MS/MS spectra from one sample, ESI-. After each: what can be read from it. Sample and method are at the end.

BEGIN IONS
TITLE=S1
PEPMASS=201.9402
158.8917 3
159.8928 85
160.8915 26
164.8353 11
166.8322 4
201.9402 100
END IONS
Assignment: Reads as inorganic or metal-containing ion. It comes off at 2190 s. Collision energy 21.5.

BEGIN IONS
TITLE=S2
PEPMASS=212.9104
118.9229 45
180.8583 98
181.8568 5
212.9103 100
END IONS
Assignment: Reads as inorganic or metal-containing ion. It comes off at 2191 s. Collision energy 21.5.

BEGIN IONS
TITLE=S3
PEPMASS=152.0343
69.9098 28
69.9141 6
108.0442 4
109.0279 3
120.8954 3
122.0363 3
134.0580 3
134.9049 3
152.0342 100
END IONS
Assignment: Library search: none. No confident formula. Neutral losses: HNCO to 109.0279, CO2 to 108.0442. It comes off at 2192 s. Collision energy 21.5.

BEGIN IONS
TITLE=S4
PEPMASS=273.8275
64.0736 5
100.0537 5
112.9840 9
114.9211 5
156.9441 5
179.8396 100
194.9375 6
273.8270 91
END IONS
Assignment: Reads as inorganic or metal-containing ion. It comes off at 2192 s. Collision energy 21.5.

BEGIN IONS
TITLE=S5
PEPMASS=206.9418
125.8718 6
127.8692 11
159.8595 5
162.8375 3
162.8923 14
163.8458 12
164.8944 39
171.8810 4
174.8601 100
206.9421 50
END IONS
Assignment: Reads as inorganic or metal-containing ion. The spectrum may be mixed. It comes off at 2192 s. Collision energy 21.5.

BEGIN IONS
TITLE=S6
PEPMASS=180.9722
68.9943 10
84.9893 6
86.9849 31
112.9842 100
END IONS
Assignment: Reads as inorganic or metal-containing ion. It comes off at 2193 s. Collision energy 21.5.

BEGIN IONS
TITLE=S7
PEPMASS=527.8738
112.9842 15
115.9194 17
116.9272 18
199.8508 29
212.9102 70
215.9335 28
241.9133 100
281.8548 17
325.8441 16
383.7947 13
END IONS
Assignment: Reads as inorganic or metal-containing ion. It comes off at 2193 s. Collision energy 21.5.

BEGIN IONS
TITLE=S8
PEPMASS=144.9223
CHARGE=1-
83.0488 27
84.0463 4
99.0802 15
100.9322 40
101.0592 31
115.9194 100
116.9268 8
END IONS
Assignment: Reads as inorganic or metal-containing ion. It comes off at 2194 s. Collision energy 21.5.

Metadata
Sample origin: Solanum lycopersicum
Acquired on: Thermo Q Exactive Plus Orbitrap
Study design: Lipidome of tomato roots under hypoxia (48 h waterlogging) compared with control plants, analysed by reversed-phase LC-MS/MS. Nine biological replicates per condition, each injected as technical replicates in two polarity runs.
Treatment: control (no waterlogging)
Strain: Moneymaker
Extract: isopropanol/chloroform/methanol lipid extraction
Material: roots
Method: C30 reversed phase, negative mode
Project: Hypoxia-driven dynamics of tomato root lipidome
